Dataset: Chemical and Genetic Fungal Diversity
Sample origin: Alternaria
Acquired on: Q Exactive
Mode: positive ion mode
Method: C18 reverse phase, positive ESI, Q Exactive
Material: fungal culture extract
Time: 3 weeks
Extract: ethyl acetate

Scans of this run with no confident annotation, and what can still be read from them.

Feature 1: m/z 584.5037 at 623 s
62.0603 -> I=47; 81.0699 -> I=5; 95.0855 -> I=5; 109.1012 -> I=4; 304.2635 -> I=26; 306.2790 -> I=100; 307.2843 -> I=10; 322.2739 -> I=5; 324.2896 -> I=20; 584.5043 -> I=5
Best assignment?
Ion C38H66NO3+, likely [M+H]+ of C38H65NO3; structure open.
Assigned peaks: 584.5043: precursor; 324.2896: C20H38NO2+; 322.2739: C20H36NO2+; 306.2790: C20H36NO+; 304.2635: C20H34NO+; 109.1012: C8H13+; 95.0855: C7H11+; 81.0699: C6H9+; 62.0603: C2H8NO+
Chance of each structure for C38H65NO3 [M+H]+: CCC=CCC=CCC=CCCCCCCCC(=O)OCCNC(=O)CCCCCCCC=CCC=CCCCCC (in silico) 0.10; CCC=CCC=CCC=CCCCCCCCC(=O)N(CCO)C(=O)CCCCCCCC=CCC=CCCCCC (in silico) 0.05; none of these 0.85

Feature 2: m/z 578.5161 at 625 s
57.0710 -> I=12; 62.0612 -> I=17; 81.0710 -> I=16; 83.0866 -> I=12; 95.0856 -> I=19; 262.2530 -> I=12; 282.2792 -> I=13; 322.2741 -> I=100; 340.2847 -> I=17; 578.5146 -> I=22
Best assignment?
A weak lead: Cer 36:3;O3, C36H67NO4, [M+H]+. A better scan would help confirm this.
Assigned peaks: 578.5146: precursor; 340.2847: C20H38NO3+; 322.2741: C20H36NO2+; 282.2792: C18H36NO+; 262.2530: C18H32N+; 95.0856: C7H11+

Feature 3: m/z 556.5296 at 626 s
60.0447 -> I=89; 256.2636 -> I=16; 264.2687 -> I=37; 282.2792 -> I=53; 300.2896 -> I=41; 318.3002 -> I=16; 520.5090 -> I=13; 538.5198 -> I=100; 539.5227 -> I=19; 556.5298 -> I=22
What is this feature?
Probably Cer 34:0;O3, C34H69NO4, as [M+H]+.
Assigned peaks: 556.5298: precursor; 538.5198: C34H68NO3+ loss of H2O; 520.5090: C34H66NO2+ loss of 2 H2O; 318.3002: C18H40NO3+; 300.2896: C18H38NO2+; 282.2792: C18H36NO+; 264.2687: C18H34N+; 256.2636: C16H34NO+; 60.0447: C2H6NO+

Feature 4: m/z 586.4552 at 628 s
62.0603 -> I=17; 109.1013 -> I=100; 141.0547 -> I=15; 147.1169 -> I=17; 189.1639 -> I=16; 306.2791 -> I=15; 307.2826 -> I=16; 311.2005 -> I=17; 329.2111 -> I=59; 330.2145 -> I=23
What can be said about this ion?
Ion formula probably C37H61O5+. The selected precursor is its M+1 isotope peak.

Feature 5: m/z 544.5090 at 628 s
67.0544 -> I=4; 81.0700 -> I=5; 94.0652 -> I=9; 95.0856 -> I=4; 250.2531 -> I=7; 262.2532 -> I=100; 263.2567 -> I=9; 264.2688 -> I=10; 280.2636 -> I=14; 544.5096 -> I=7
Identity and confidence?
A weak lead: Cer 36:3;O2, C36H67NO3, [M+H-H2O]+.
Assigned peaks: 544.5096: precursor; 280.2636: C18H34NO+; 264.2688: C18H34N+; 262.2532: C18H32N+; 250.2531: C17H32N+; 95.0856: C7H11+; 94.0652: C6H8N+; 81.0700: C6H9+; 67.0544: C5H7+

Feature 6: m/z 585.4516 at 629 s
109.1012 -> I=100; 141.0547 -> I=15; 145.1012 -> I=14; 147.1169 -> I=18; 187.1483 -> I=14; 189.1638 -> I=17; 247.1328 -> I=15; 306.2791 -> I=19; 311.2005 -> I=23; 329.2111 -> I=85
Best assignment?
Ion C37H61O5+, likely [M+H]+ of C37H60O5; structure open.
Assigned peaks: 329.2111: C21H29O3+; 311.2005: C21H27O2+; 247.1328: C15H19O3+; 189.1638: C14H21+; 187.1483: C14H19+; 147.1169: C11H15+; 145.1012: C11H13+; 141.0547: C7H9O3+; 109.1012: C8H13+

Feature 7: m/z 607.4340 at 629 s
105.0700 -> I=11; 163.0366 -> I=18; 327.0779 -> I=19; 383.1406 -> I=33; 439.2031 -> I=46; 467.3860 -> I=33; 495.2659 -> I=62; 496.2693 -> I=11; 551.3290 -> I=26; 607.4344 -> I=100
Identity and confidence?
Ion formula probably C37H60NaO5+. A better scan would help confirm this.

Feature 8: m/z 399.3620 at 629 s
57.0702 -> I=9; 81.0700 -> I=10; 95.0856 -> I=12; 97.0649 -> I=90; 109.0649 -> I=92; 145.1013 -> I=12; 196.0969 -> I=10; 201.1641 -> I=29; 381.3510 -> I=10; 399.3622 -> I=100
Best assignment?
Tentatively campest-4-en-3-one, CC(C)C(C)CCC(C)C1CCC2C3CCC4=CC(=O)CCC4(C)C3CCC12C (C28H46O, [M+H]+). Likely class: Steroids and steroid derivatives.
Assigned peaks: 399.3622: precursor; 381.3510: C28H45+ loss of H2O; 201.1641: C15H21+; 145.1013: C11H13+; 109.0649: C7H9O+; 97.0649: C6H9O+; 95.0856: C7H11+; 81.0700: C6H9+; 57.0702: C4H9+
Chance of each structure for C28H46O [M+H]+: campest-4-en-3-one, CC(C)C(C)CCC(C)C1CCC2C3CCC4=CC(=O)CCC4(C)C3CCC12C 0.68; CCC(C)CCCC(C)C1CCC2C3CCC4=CC(=O)CCC4(C)C3CCC12C 0.03; none of these 0.29

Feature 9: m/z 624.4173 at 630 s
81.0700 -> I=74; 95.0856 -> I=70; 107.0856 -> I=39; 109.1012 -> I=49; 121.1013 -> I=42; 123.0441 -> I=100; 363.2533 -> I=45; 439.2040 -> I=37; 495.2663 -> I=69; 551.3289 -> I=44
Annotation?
Ion formula probably C38H59NO4P+. Another ion of the same compound would help confirm this.
Assigned peaks: 551.3289: C34H48O4P+ loss of C4H11N; 495.2663: C30H40O4P+; 439.2040: C26H32O4P+; 109.1012: C8H13+; 107.0856: C8H11+; 95.0856: C7H11+; 81.0700: C6H9+

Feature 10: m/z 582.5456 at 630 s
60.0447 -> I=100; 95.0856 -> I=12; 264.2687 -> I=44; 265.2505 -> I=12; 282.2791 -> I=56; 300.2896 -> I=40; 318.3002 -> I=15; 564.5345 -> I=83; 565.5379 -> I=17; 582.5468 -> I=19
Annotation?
A weak lead: Cer 36:1;O3, C36H71NO4, [M+H]+.
Assigned peaks: 582.5468: precursor; 564.5345: C36H70NO3+ loss of H2O; 318.3002: C18H40NO3+; 300.2896: C18H38NO2+; 282.2791: C18H36NO+; 264.2687: C18H34N+; 95.0856: C7H11+; 60.0447: C2H6NO+

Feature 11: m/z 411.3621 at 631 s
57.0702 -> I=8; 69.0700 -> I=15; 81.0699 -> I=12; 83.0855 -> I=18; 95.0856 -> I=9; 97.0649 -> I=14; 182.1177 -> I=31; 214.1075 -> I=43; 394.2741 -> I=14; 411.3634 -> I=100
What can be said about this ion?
The ion is C29H47O+. Another ion of the same compound would help confirm this.
Assigned peaks: 411.3634: precursor; 97.0649: C6H9O+; 95.0856: C7H11+; 83.0855: C6H11+; 81.0699: C6H9+; 69.0700: C5H9+; 57.0702: C4H9+

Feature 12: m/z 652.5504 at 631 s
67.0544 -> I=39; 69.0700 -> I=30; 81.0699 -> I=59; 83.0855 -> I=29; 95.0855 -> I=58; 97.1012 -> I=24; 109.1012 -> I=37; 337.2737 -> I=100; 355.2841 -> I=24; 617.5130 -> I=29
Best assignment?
Ion formula probably C39H74NO6+.
Assigned peaks: 617.5130: C39H69O5+ loss of H2O + NH3; 355.2841: C21H39O4+; 337.2737: C21H37O3+; 109.1012: C8H13+; 97.1012: C7H13+; 95.0855: C7H11+; 83.0855: C6H11+; 81.0699: C6H9+; 69.0700: C5H9+; 67.0544: C5H7+

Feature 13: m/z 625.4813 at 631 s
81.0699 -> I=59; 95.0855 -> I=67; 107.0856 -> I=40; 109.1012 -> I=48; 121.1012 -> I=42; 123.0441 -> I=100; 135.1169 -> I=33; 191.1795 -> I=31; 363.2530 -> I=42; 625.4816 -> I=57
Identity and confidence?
Ion formula probably C40H65O5+. A better scan would help confirm this.
Assigned peaks: 625.4816: precursor; 363.2530: C22H35O4+; 191.1795: C14H23+; 135.1169: C10H15+; 123.0441: C7H7O2+; 109.1012: C8H13+; 107.0856: C8H11+; 95.0855: C7H11+; 81.0699: C6H9+

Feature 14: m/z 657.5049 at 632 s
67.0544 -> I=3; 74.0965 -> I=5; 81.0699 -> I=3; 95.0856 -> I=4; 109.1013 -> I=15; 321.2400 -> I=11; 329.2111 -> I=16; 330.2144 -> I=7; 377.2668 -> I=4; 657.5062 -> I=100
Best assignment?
Ion formula probably C39H70NaO6+.
Assigned peaks: 657.5062: precursor; 377.2668: C21H38NaO4+; 329.2111: C21H29O3+; 321.2400: C18H34NaO3+; 109.1013: C8H13+; 95.0856: C7H11+; 81.0699: C6H9+; 67.0544: C5H7+

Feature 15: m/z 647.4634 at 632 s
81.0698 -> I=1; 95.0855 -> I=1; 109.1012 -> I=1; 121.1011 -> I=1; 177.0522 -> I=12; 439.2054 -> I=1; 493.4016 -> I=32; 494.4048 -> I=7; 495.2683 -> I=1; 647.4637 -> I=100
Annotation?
Ion formula probably C37H68KO6+. Another ion of the same compound would help confirm this.
Assigned peaks: 647.4637: precursor; 493.4016: C29H58KO3+; 95.0855: C7H11+; 81.0698: C6H9+

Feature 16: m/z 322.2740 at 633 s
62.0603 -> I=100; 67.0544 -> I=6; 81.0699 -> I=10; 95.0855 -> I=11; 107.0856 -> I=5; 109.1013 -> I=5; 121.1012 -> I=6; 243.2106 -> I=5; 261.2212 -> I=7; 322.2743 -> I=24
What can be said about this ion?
A weak lead: NAE 18:3, C20H35NO2, [M+H]+.
Assigned peaks: 322.2743: precursor; 261.2212: C18H29O+ loss of C2H7NO; 243.2106: C18H27+ loss of C2H9NO2; 109.1013: C8H13+; 107.0856: C8H11+; 95.0855: C7H11+; 81.0699: C6H9+; 67.0544: C5H7+; 62.0603: C2H8NO+

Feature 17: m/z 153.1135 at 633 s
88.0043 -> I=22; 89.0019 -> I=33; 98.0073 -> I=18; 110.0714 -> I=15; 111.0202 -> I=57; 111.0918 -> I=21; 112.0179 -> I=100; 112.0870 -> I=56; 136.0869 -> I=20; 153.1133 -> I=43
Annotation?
The ion is C7H13N4+. Much of the strong signal is not assigned to this ion.

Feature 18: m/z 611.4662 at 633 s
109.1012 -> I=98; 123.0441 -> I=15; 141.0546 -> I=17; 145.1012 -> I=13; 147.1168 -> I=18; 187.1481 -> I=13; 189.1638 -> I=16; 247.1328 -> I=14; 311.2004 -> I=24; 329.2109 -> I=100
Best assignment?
Ion formula probably C39H63O5+. Another ion of the same compound would help confirm this.
Assigned peaks: 329.2109: C21H29O3+; 311.2004: C21H27O2+; 247.1328: C15H19O3+; 189.1638: C14H21+; 187.1481: C14H19+; 147.1168: C11H15+; 145.1012: C11H13+; 141.0546: C7H9O3+; 123.0441: C7H7O2+; 109.1012: C8H13+

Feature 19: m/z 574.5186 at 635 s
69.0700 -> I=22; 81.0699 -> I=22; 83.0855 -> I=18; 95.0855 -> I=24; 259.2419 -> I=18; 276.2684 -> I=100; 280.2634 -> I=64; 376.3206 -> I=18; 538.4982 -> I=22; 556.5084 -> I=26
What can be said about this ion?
Probably Cer 37:4;O2, C37H67NO3, as [M+H]+.
Assigned peaks: 556.5084: C37H66NO2+ loss of H2O; 538.4982: C37H64NO+ loss of 2 H2O; 376.3206: C24H42NO2+; 280.2634: C18H34NO+; 276.2684: C19H34N+; 259.2419: C19H31+; 95.0855: C7H11+; 83.0855: C6H11+; 81.0699: C6H9+; 69.0700: C5H9+

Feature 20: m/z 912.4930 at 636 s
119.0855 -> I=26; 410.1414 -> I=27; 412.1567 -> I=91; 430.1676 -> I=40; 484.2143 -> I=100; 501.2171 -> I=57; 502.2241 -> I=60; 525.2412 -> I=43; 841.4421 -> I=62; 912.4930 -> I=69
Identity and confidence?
By mass alone: 119.0855 C9H11+. Formula: undetermined. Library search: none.

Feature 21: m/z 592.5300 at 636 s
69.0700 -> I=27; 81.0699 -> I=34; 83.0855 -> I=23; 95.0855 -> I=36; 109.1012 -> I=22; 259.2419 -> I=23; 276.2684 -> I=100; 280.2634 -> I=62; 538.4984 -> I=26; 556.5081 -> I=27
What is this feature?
Ion formula probably C37H70NO4+.
Assigned peaks: 556.5081: C37H66NO2+ loss of 2 H2O; 538.4984: C37H64NO+ loss of 3 H2O; 280.2634: C18H34NO+; 276.2684: C19H34N+; 259.2419: C19H31+; 109.1012: C8H13+; 95.0855: C7H11+; 83.0855: C6H11+; 81.0699: C6H9+; 69.0700: C5H9+

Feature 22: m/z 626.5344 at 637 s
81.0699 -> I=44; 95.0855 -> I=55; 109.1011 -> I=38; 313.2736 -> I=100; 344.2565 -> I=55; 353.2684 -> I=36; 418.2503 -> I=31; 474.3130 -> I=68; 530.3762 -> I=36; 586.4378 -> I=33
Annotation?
Ion formula probably C37H72NO6+.
Assigned peaks: 353.2684: C21H37O4+; 313.2736: C19H37O3+; 109.1011: C8H13+; 95.0855: C7H11+; 81.0699: C6H9+

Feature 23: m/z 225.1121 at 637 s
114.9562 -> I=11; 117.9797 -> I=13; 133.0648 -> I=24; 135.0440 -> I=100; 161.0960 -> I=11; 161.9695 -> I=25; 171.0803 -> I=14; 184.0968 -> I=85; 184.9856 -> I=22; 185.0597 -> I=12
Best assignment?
Ion C12H17O4+, likely [M+H]+ of C12H16O4; structure open. Much of the strong signal is not assigned to this ion.

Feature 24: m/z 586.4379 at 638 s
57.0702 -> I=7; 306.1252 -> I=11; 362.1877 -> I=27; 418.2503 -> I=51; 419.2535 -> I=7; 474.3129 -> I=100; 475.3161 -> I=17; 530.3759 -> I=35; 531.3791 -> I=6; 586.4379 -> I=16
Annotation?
Ion C36H61NO3P+, likely [M+H]+ of C36H60NO3P; structure open. Likely class: Benzene and substituted derivatives.
Assigned peaks: 586.4379: precursor; 530.3759: C32H53NO3P+ loss of C4H8; 474.3129: C28H45NO3P+; 418.2503: C24H37NO3P+; 362.1877: C20H29NO3P+; 306.1252: C16H21NO3P+; 57.0702: C4H9+
Chance of each structure for C36H60NO3P [M+H]+: CCCCN(CCCC)P(=O)(Oc1ccc(C(C)(C)C)cc1C(C)(C)C)Oc1ccc(C(C)(C)C)cc1C(C)(C)C (in silico) 0.11; CC(C)(C)c1cc(C(C)(C)C)c(OP(N)(=O)Oc2c(C(C)(C)C)cc(C(C)(C)C)cc2C(C)(C)C)c(C(C)(C)C)c1 (in silico) 0.03; none of these 0.86

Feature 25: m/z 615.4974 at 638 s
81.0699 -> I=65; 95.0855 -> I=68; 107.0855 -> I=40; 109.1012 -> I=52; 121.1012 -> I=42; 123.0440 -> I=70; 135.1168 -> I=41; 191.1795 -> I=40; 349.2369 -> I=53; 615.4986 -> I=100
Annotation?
Ion formula probably C39H67O5+. A better scan would help confirm this.
Assigned peaks: 615.4986: precursor; 349.2369: C21H33O4+; 191.1795: C14H23+; 135.1168: C10H15+; 123.0440: C7H7O2+; 109.1012: C8H13+; 107.0855: C8H11+; 95.0855: C7H11+; 81.0699: C6H9+

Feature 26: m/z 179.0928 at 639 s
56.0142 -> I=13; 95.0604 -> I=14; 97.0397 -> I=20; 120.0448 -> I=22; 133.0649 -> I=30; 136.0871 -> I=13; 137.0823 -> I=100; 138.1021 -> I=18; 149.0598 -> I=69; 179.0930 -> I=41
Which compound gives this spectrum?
Ion formula probably C8H11N4O+.
Assigned peaks: 179.0930: precursor; 137.0823: C6H9N4+ loss of C2H2O; 136.0871: C7H10N3+ loss of HNCO; 120.0448: C7H6NO+ loss of CH5N3; 97.0397: C4H5N2O+ loss of C4H6N2; 95.0604: C5H7N2+ loss of C3H4N2O

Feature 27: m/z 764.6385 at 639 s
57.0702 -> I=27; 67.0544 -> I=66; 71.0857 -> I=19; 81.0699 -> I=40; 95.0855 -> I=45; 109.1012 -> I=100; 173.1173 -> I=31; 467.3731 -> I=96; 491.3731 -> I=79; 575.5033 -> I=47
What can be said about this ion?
Ion formula probably C46H86NO7+.
Assigned peaks: 575.5033: C37H67O4+; 491.3731: C30H51O5+; 467.3731: C28H51O5+; 173.1173: C9H17O3+; 109.1012: C8H13+; 95.0855: C7H11+; 81.0699: C6H9+; 71.0857: C5H11+; 67.0544: C5H7+; 57.0702: C4H9+

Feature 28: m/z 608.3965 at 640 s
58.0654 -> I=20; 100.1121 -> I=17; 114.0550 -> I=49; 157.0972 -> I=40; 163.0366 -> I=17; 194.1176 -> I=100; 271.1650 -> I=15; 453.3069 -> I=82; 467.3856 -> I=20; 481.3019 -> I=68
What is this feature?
By mass alone: 157.0972 C7H13N2O2+, 114.0550 C5H8NO2+, 100.1121 C6H14N+, 58.0654 C3H8N+. Formula: undetermined. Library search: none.

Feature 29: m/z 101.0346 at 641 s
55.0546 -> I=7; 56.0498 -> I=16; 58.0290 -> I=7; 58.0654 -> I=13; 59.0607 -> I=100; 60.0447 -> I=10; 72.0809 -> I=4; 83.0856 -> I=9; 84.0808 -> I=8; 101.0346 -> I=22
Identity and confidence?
Ion C3H5N2O2+, likely [M+H]+ of C3H4N2O2; structure open. Much of the strong signal is not assigned to this ion.

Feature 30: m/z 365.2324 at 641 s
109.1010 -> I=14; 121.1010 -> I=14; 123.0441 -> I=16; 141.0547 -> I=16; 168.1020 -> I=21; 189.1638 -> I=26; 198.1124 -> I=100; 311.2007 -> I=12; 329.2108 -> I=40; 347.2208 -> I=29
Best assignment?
Ion C21H33O5+, likely [M+H]+ of C21H32O5; structure open.
Assigned peaks: 347.2208: C21H31O4+ loss of H2O; 329.2108: C21H29O3+ loss of 2 H2O; 311.2007: C21H27O2+ loss of 3 H2O; 189.1638: C14H21+; 141.0547: C7H9O3+; 123.0441: C7H7O2+; 109.1010: C8H13+

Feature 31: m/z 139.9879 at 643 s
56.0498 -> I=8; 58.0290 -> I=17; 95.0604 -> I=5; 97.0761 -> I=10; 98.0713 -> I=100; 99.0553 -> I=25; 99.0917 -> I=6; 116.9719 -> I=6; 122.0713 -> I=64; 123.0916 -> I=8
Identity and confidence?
Formula: undetermined. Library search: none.

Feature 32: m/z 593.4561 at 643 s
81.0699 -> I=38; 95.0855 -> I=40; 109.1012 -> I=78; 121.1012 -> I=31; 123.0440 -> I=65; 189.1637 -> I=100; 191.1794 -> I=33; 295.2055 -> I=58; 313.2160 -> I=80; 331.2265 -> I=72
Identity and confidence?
Ion formula probably C39H61O4+.
Assigned peaks: 331.2265: C21H31O3+; 313.2160: C21H29O2+; 295.2055: C21H27O+; 191.1794: C14H23+; 189.1637: C14H21+; 123.0440: C7H7O2+; 109.1012: C8H13+; 95.0855: C7H11+; 81.0699: C6H9+

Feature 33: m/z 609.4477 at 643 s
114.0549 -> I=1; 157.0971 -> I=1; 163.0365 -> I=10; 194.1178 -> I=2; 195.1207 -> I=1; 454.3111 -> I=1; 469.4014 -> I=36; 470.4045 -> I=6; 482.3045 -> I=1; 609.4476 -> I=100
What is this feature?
Ion formula probably C37H62NaO5+. Another ion of the same compound would help confirm this.
Assigned peaks: 609.4476: precursor; 469.4014: C30H54NaO2+; 163.0365: C7H8NaO3+

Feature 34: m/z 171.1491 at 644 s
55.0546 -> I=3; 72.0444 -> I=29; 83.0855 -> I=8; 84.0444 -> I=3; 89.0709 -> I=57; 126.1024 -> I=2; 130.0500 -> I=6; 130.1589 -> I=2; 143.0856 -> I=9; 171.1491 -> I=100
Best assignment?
Ion C9H19N2O+, likely [M+H]+ of C9H18N2O; structure open.
Assigned peaks: 171.1491: precursor; 89.0709: C3H9N2O+ loss of C6H10; 84.0444: C4H6NO+ loss of C5H13N; 83.0855: C6H11+ loss of C3H8N2O; 72.0444: C3H6NO+ loss of C6H13N; 55.0546: C4H7+
Chance of each structure for C9H18N2O [M+H]+: 3-Cyclohexyl-1,1-dimethylurea, CN(C)C(=O)NC1CCCCC1 0.27; none of these 0.73
